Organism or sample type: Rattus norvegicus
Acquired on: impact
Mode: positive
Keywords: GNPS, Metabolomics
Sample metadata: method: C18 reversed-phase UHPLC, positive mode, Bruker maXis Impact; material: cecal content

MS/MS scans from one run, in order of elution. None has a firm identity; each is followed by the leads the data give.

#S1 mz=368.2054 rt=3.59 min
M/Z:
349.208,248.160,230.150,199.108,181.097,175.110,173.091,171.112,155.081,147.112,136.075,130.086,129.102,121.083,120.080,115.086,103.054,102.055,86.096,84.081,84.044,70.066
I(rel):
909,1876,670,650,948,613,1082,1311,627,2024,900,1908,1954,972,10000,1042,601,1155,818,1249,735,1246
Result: Small ions: 173.091 C7H13N2O3+, 171.112 C8H15N2O2+, 155.081 C7H11N2O2+, 147.112 C6H15N2O2+, 130.086 C6H12NO2+, 129.102 C6H13N2O+, 120.080 C8H10N+, 115.086 C5H11N2O+, 103.054 C8H7+, 102.055 C4H8NO2+, 86.096 C5H12N+, 84.081 C5H10N+, 84.044 C4H6NO+. Possible markers: 120.080 (phenylalanine immonium). No formula scored well. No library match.

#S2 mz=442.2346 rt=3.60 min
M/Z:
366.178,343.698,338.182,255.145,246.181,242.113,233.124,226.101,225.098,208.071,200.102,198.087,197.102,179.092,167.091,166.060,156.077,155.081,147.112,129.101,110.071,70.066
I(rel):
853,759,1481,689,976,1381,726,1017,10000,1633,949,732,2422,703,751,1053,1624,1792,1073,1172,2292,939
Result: Small ions: 147.112 C6H15N2O2+, 110.071 C5H8N3+, 70.066 C4H8N+. Possible markers: 110.071 (histidine immonium). No formula scored well. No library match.

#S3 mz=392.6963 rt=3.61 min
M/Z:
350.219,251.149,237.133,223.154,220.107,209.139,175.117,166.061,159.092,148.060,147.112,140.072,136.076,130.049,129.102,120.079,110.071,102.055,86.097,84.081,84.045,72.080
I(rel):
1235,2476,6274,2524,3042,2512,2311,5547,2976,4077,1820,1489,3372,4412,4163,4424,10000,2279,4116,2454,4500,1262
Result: Small ions: 159.092 C10H11N2+, 147.112 C6H15N2O2+, 136.076 C8H10NO+, 130.049 C5H8NO3+, 129.102 C6H13N2O+, 110.071 C5H8N3+, 102.055 C4H8NO2+, 86.097 C5H12N+, 84.081 C5H10N+, 84.045 C4H6NO+, 72.080 C4H10N+. Possible markers: 159.092 (tryptophan immonium), 136.076 (tyrosine immonium), 110.071 (histidine immonium). No formula scored well. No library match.

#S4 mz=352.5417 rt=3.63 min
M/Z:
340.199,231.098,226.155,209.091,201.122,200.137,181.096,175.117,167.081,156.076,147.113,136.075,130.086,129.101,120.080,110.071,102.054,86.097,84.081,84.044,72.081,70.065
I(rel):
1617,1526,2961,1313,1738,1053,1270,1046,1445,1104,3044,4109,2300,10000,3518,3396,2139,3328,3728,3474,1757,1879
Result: Small ions: 130.086 C6H12NO2+, 120.080 C8H10N+, 110.071 C5H8N3+, 102.054 C4H8NO2+, 86.097 C5H12N+, 84.081 C5H10N+, 84.044 C4H6NO+, 70.065 C4H8N+. Possible markers: 120.080 (phenylalanine immonium), 110.071 (histidine immonium), 86.097 (leucine or isoleucine immonium). No formula scored well. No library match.

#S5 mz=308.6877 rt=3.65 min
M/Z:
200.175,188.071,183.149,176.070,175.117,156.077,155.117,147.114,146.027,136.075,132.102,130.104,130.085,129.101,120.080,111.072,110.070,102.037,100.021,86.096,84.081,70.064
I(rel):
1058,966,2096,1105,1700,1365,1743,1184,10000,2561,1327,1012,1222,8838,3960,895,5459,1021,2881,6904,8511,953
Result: Small ions: 86.096 C5H12N+, 84.081 C5H10N+, 70.064 C4H8N+. Possible markers: 86.096 (leucine or isoleucine immonium), 84.081 (lysine or pipecolate immonium). No formula scored well. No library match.

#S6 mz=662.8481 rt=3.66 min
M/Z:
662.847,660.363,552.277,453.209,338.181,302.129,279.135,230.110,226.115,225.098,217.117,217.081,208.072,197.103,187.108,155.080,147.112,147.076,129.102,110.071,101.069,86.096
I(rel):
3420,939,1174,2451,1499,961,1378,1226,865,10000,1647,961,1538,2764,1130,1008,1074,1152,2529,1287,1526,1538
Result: Small ions: 147.112 C6H15N2O2+, 147.076 C5H11N2O3+, 129.102 C6H13N2O+, 86.096 C5H12N+. Possible markers: 86.096 (leucine or isoleucine immonium). No formula scored well. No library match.

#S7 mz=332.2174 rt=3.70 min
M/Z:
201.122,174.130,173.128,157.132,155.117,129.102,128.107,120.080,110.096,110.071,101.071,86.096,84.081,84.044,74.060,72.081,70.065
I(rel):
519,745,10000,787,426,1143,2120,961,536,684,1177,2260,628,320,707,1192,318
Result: Likely formula C15H29N3O5 ([M+H]+, ion C15H30N3O5+). Likely class: Carboxylic acids and derivatives. Estimated probability 0.98.
Possible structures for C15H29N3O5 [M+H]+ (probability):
- Thr-Val-Ile, CCC(C)C(NC(=O)C(NC(=O)C(N)C(C)O)C(C)C)C(=O)O 0.19
- Thr-Val-Leu, CC(C)CC(NC(=O)C(NC(=O)C(N)C(C)O)C(C)C)C(=O)O 0.17
- not listed 0.64
Fragment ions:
- m/z 72.081 C4H10N+
- m/z 74.060 C3H8NO+
- m/z 84.081 C5H10N+
- m/z 86.096 C5H12N+
- m/z 101.071 C4H9N2O+
- m/z 110.071 C5H8N3+
- m/z 110.096 C7H12N+
- m/z 120.080 C8H10N+
- m/z 128.107 C7H14NO+
- m/z 129.102 C6H13N2O+
- m/z 155.117 C8H15N2O+
- m/z 157.132 C8H17N2O+
- m/z 173.128 C8H17N2O2+
- m/z 201.122 C9H17N2O3+

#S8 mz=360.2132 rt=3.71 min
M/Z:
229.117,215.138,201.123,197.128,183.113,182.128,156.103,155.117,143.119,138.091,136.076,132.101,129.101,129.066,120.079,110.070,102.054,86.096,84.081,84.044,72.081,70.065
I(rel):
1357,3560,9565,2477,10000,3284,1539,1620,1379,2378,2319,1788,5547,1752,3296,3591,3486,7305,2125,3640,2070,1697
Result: [M+H]+ of C16H29N3O6; a weak lead is Glu-Val-Leu, CC(C)CC(NC(=O)C(NC(=O)C(N)CCC(=O)O)C(C)C)C(=O)O or something close to it. Estimated probability 0.51.
Possible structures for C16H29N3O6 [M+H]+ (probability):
- Glu-Val-Leu, CC(C)CC(NC(=O)C(NC(=O)C(N)CCC(=O)O)C(C)C)C(=O)O 0.11
- Glu-Leu-Val, CC(C)CC(NC(=O)C(N)CCC(=O)O)C(=O)NC(C(=O)O)C(C)C 0.09
- Glu-Val-Ile, CCC(C)C(NC(=O)C(NC(=O)C(N)CCC(=O)O)C(C)C)C(=O)O 0.04
- Glu-Ile-Val, CCC(C)C(NC(=O)C(N)CCC(=O)O)C(=O)NC(C(=O)O)C(C)C 0.04
- not listed 0.72
Fragment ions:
- m/z 70.065 C4H8N+
- m/z 72.081 C4H10N+
- m/z 84.044 C4H6NO+
- m/z 84.081 C5H10N+
- m/z 86.096 C5H12N+
- m/z 102.054 C4H8NO2+
- m/z 110.070 C5H8N3+
- m/z 129.066 C5H9N2O2+
- m/z 129.101 C6H13N2O+
- m/z 132.101 C6H14NO2+
- m/z 136.076 C8H10NO+
- m/z 138.091 C8H12NO+
- m/z 155.117 C8H15N2O+
- m/z 182.128 C9H16N3O+
- m/z 183.113 C9H15N2O2+
- m/z 197.128 C10H17N2O2+
- m/z 201.123 C9H17N2O3+
- m/z 215.138 C10H19N2O3+
- m/z 229.117 C10H17N2O4+

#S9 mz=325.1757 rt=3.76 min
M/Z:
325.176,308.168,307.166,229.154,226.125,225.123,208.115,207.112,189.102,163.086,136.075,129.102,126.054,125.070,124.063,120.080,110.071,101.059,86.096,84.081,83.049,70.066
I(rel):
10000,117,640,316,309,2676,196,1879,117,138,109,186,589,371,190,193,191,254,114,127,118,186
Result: Likely formula C16H24N2O5 ([M+H]+, ion C16H25N2O5+). A better scan would help confirm this. Estimated probability 0.72.
Fragment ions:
- m/z 70.066 C4H8N+
- m/z 83.049 C5H7O+
- m/z 84.081 C5H10N+
- m/z 86.096 C5H12N+
- m/z 101.059 C5H9O2+
- m/z 120.080 C8H10N+
- m/z 125.070 C6H9N2O+
- m/z 126.054 C6H8NO2+
- m/z 129.102 C6H13N2O+
- m/z 136.075 C8H10NO+
- m/z 163.086 C9H11N2O+
- m/z 189.102 C11H13N2O+
- m/z 207.112 C11H15N2O2+
- m/z 225.123 C11H17N2O3+
- m/z 229.154 C11H21N2O3+ (loss of C5H4O2)
- m/z 325.176 C16H25N2O5+ precursor

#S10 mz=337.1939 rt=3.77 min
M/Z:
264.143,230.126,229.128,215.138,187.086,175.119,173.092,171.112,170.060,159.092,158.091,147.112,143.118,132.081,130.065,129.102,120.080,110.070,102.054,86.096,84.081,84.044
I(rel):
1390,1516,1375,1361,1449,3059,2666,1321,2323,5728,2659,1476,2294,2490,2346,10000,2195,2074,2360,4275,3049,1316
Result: Small ions: 147.112 C6H15N2O2+, 143.118 C7H15N2O+, 132.081 C9H10N+, 130.065 C9H8N+, 129.102 C6H13N2O+, 120.080 C8H10N+, 110.070 C5H8N3+, 102.054 C4H8NO2+, 86.096 C5H12N+, 84.081 C5H10N+, 84.044 C4H6NO+. Possible markers: 130.065 (indole methylene), 120.080 (phenylalanine immonium), 110.070 (histidine immonium). Formula candidates: C18H29N2O2S+ 0.18. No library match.

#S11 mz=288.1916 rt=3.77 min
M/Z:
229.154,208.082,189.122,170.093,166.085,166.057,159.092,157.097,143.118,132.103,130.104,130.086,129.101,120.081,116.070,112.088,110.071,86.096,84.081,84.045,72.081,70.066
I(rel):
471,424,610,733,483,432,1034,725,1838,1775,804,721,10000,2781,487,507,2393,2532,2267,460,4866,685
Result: Likely formula C13H25N3O4 ([M+H]+, ion C13H26N3O4+). A better scan would help confirm this. Estimated probability 0.91.
Possible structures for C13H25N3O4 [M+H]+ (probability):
- Gly-Ile-Val, CCC(C)C(NC(=O)CN)C(=O)NC(C(=O)O)C(C)C 0.07
- Gly-Val-Ile, CCC(C)C(NC(=O)C(NC(=O)CN)C(C)C)C(=O)O 0.05
- not listed 0.88
Fragment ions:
- m/z 70.066 C4H8N+
- m/z 72.081 C4H10N+
- m/z 84.081 C5H10N+
- m/z 86.096 C5H12N+
- m/z 110.071 C5H8N3+
- m/z 116.070 C5H10NO2+
- m/z 120.081 C8H10N+
- m/z 129.101 C6H13N2O+
- m/z 130.086 C6H12NO2+
- m/z 143.118 C7H15N2O+
- m/z 157.097 C7H13N2O2+
- m/z 159.092 C10H11N2+
- m/z 189.122 C8H17N2O3+ (loss of C5H9NO)
- m/z 229.154 C11H21N2O3+ (loss of C2H5NO)

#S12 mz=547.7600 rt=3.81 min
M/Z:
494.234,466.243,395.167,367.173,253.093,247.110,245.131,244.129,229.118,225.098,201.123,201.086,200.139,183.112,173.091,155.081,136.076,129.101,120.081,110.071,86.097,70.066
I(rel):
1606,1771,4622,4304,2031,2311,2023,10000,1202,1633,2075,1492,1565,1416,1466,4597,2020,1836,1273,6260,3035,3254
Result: Small ions: 173.091 C7H13N2O3+, 120.081 C8H10N+, 110.071 C5H8N3+. Possible markers: 110.071 (histidine immonium). No formula scored well. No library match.

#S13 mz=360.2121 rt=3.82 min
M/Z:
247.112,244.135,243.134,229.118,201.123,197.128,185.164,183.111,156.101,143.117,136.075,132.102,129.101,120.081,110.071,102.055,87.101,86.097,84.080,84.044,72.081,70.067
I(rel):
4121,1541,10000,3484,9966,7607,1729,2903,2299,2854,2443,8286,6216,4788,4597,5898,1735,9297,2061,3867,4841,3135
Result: [M+H]+ of C16H29N3O6; a weak lead is Glu-Leu-Val, CC(C)CC(NC(=O)C(N)CCC(=O)O)C(=O)NC(C(=O)O)C(C)C or something close to it. Estimated probability 0.51.
Possible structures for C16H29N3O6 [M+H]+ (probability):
- Val-Glu-Leu, CC(C)CC(NC(=O)C(CCC(=O)O)NC(=O)C(N)C(C)C)C(=O)O 0.11
- Glu-Leu-Val, CC(C)CC(NC(=O)C(N)CCC(=O)O)C(=O)NC(C(=O)O)C(C)C 0.06
- Val-Glu-Ile, CCC(C)C(NC(=O)C(CCC(=O)O)NC(=O)C(N)C(C)C)C(=O)O 0.06
- Glu-Val-Leu, CC(C)CC(NC(=O)C(NC(=O)C(N)CCC(=O)O)C(C)C)C(=O)O 0.04
- Glu-Ile-Val, CCC(C)C(NC(=O)C(N)CCC(=O)O)C(=O)NC(C(=O)O)C(C)C 0.03
- not listed 0.70
Fragment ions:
- m/z 72.081 C4H10N+
- m/z 84.044 C4H6NO+
- m/z 84.080 C5H10N+
- m/z 86.097 C5H12N+
- m/z 102.055 C4H8NO2+
- m/z 110.071 C5H8N3+
- m/z 120.081 C8H10N+
- m/z 129.101 C6H13N2O+
- m/z 132.102 C6H14NO2+
- m/z 136.075 C8H10NO+
- m/z 143.117 C7H15N2O+
- m/z 156.101 C8H14NO2+
- m/z 183.111 C9H15N2O2+
- m/z 185.164 C10H21N2O+
- m/z 197.128 C10H17N2O2+
- m/z 201.123 C9H17N2O3+
- m/z 229.118 C10H17N2O4+
- m/z 243.134 C11H19N2O4+

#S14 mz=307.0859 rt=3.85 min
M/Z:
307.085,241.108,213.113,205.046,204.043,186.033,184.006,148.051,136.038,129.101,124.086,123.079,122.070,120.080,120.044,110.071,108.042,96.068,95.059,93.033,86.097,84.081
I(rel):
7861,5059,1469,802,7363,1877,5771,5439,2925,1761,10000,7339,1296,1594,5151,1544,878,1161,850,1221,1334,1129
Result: [M+H]+ of C13H14N4O3S, probably Cc1cc(C)nc(NS(=O)(=O)c2ccc(NC=O)cc2)n1. Likely class: Benzene and substituted derivatives. Estimated probability 0.71.
Possible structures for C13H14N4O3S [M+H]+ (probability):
- Cc1cc(C)nc(NS(=O)(=O)c2ccc(NC=O)cc2)n1 0.71
- not listed 0.29
Fragment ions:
- m/z 84.081 C5H10N+
- m/z 93.033 C6H5O+
- m/z 95.059 C5H7N2+
- m/z 110.071 C5H8N3+
- m/z 120.044 C7H6NO+ (piece *c1ccc(NC=O)cc1)
- m/z 120.080 C8H10N+
- m/z 122.070 C6H8N3+ (piece *Nc1nc(C)cc(C)n1)
- m/z 123.079 C6H9N3+•
- m/z 124.086 C6H10N3+ (piece *Nc1nc(C)cc(C)n1)
- m/z 136.038 C7H6NO2+
- m/z 148.051 C7H6N3O+
- m/z 184.006 C7H6NO3S+ (piece *S(=O)(=O)c1ccc(NC=O)cc1)
- m/z 186.033 C6H8N3O2S+ (piece *S(=O)(=O)Nc1nc(C)cc(C)n1)
- m/z 204.043 C6H10N3O3S+
- m/z 213.113 C12H13N4+ (loss of CH2O3S)
- m/z 241.108 C13H13N4O+ (loss of H2O2S)
- m/z 307.085 C13H15N4O3S+ precursor

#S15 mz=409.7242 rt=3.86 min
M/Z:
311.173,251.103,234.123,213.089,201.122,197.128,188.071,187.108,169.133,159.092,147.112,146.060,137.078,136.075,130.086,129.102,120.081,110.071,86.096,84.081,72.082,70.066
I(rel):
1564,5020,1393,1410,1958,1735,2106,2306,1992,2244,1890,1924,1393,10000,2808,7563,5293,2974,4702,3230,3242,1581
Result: Small ions: 147.112 C6H15N2O2+, 129.102 C6H13N2O+, 120.081 C8H10N+, 86.096 C5H12N+, 84.081 C5H10N+. Possible markers: 120.081 (phenylalanine immonium), 86.096 (leucine or isoleucine immonium), 84.081 (lysine or pipecolate immonium). No formula scored well. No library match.

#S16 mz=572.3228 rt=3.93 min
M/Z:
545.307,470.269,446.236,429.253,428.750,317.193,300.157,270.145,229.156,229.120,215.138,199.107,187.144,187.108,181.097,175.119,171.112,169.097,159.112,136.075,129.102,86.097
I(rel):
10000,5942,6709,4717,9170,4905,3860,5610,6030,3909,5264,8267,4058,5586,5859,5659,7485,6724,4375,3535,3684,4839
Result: Small ions: 169.097 C8H13N2O2+, 159.112 C7H15N2O2+, 136.075 C8H10NO+, 129.102 C6H13N2O+. Possible markers: 136.075 (tyrosine immonium). No formula scored well. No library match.

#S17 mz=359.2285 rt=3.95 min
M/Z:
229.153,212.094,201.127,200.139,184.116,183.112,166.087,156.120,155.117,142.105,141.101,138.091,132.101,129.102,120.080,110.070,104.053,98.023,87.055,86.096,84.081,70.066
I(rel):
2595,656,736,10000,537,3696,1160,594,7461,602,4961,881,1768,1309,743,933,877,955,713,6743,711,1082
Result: Likely formula C16H30N4O5 ([M+H]+, ion C16H31N4O5+). Likely class: Polypeptides. Estimated probability 0.96.
Possible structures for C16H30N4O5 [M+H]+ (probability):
- Asn-Leu-Leu, CC(C)CC(NC(=O)C(CC(C)C)NC(=O)C(N)CC(N)=O)C(=O)O 0.30
- not listed 0.70
Fragment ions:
- m/z 84.081 C5H10N+
- m/z 86.096 C5H12N+
- m/z 87.055 C3H7N2O+
- m/z 98.023 C4H4NO2+
- m/z 110.070 C5H8N3+
- m/z 120.080 C8H10N+
- m/z 129.102 C6H13N2O+
- m/z 132.101 C6H14NO2+
- m/z 138.091 C8H12NO+
- m/z 141.101 C7H13N2O+
- m/z 155.117 C8H15N2O+
- m/z 183.112 C9H15N2O2+
- m/z 200.139 C9H18N3O2+
- m/z 201.127 C14H17O+
- m/z 229.153 C11H21N2O3+

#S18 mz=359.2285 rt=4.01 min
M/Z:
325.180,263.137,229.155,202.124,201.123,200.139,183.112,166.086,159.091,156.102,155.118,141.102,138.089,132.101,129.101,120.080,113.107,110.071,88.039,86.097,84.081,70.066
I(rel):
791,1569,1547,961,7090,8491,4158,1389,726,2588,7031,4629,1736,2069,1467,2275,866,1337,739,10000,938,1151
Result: [M+H]+ of C16H30N4O5; a weak lead is Asn-Ile-Leu, CCC(C)C(NC(=O)C(N)CC(N)=O)C(=O)NC(CC(C)C)C(=O)O or something close to it. Likely class: Polypeptides. Estimated probability 0.52.
Fragment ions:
- m/z 70.066 C4H8N+
- m/z 84.081 C5H10N+
- m/z 86.097 C5H12N+
- m/z 88.039 C3H6NO2+
- m/z 110.071 C5H8N3+
- m/z 113.107 C6H13N2+
- m/z 120.080 C8H10N+
- m/z 129.101 C6H13N2O+
- m/z 132.101 C6H14NO2+
- m/z 138.089 C6H10N4+•
- m/z 141.102 C7H13N2O+
- m/z 155.118 C8H15N2O+
- m/z 156.102 C8H14NO2+
- m/z 159.091 C10H11N2+
- m/z 166.086 C9H12NO2+
- m/z 183.112 C9H15N2O2+
- m/z 200.139 C9H18N3O2+
- m/z 201.123 C9H17N2O3+
- m/z 229.155 C14H19N3+•
- m/z 263.137 C14H19N2O3+ (loss of C2H12N2O2)

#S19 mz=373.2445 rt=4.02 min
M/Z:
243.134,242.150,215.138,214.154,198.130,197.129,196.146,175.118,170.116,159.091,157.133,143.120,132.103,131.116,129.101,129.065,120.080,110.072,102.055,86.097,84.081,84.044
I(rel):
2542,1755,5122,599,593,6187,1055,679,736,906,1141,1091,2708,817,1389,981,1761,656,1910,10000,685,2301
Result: Likely formula C17H32N4O5 ([M+H]+, ion C17H33N4O5+). Estimated probability 0.87.
Fragment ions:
- m/z 84.044 C4H6NO+
- m/z 84.081 C5H10N+
- m/z 86.097 C5H12N+
- m/z 102.055 C4H8NO2+
- m/z 110.072 C5H8N3+
- m/z 120.080 C8H10N+
- m/z 129.065 C5H9N2O2+
- m/z 129.101 C6H13N2O+
- m/z 157.133 C8H17N2O+
- m/z 159.091 C10H11N2+
- m/z 170.116 C9H16NO2+
- m/z 175.118 C6H15N4O2+
- m/z 197.129 C10H17N2O2+
- m/z 214.154 C10H20N3O2+
- m/z 215.138 C10H19N2O3+
- m/z 243.134 C11H19N2O4+

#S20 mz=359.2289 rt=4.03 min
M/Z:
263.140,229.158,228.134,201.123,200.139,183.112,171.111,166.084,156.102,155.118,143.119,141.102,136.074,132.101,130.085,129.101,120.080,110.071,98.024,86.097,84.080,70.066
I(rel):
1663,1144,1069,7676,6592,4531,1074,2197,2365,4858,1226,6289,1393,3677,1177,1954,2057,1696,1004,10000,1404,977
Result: [M+H]+ of C16H30N4O5; a weak lead is Asn-Ile-Leu, CCC(C)C(NC(=O)C(N)CC(N)=O)C(=O)NC(CC(C)C)C(=O)O or something close to it. Likely class: Polypeptides. Estimated probability 0.52.
Fragment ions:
- m/z 84.080 C5H10N+
- m/z 86.097 C5H12N+
- m/z 98.024 C4H4NO2+
- m/z 110.071 C5H8N3+
- m/z 120.080 C8H10N+
- m/z 129.101 C6H13N2O+
- m/z 130.085 C6H12NO2+
- m/z 132.101 C6H14NO2+
- m/z 141.102 C7H13N2O+
- m/z 155.118 C8H15N2O+
- m/z 156.102 C8H14NO2+
- m/z 166.084 C7H10N4O+•
- m/z 171.111 C8H15N2O2+
- m/z 183.112 C9H15N2O2+
- m/z 200.139 C9H18N3O2+
- m/z 201.123 C9H17N2O3+
- m/z 228.134 C10H18N3O3+
- m/z 229.158 C14H19N3+•

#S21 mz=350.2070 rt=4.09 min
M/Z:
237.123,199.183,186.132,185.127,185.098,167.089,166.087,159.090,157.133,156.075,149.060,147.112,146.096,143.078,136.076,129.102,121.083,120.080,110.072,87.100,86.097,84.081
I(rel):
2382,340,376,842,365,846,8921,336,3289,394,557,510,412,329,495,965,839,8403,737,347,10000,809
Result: [M+H]+ of C18H27N3O4; probably Ile-Ala-Phe, CCC(C)C(N)C(=O)NC(C)C(=O)NC(Cc1ccccc1)C(=O)O or a near isomer. Likely class: Polypeptides. Estimated probability 0.70.
Possible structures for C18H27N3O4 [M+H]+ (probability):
- Ile-Ala-Phe, CCC(C)C(N)C(=O)NC(C)C(=O)NC(Cc1ccccc1)C(=O)O 0.70
- Leu-Ala-Phe, CC(C)CC(N)C(=O)NC(C)C(=O)NC(Cc1ccccc1)C(=O)O 0.06
- not listed 0.24
Fragment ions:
- m/z 84.081 C5H10N+
- m/z 86.097 C5H12N+
- m/z 110.072 C5H8N3+
- m/z 120.080 C8H10N+
- m/z 129.102 C6H13N2O+
- m/z 146.096 C10H12N+
- m/z 147.112 C6H15N2O2+
- m/z 149.060 C9H9O2+
- m/z 157.133 C8H17N2O+
- m/z 185.127 C9H17N2O2+
- m/z 237.123 C12H17N2O3+

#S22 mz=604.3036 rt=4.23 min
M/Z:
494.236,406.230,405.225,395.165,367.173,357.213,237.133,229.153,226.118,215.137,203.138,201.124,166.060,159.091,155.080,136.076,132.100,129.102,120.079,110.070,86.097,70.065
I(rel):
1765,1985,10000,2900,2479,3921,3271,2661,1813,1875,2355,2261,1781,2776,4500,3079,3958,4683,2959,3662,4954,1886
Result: Small ions: 159.091 C10H11N2+, 136.076 C8H10NO+, 129.102 C6H13N2O+, 110.070 C5H8N3+, 86.097 C5H12N+, 70.065 C4H8N+. Possible markers: 159.091 (tryptophan immonium), 136.076 (tyrosine immonium), 110.070 (histidine immonium). No formula scored well. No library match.
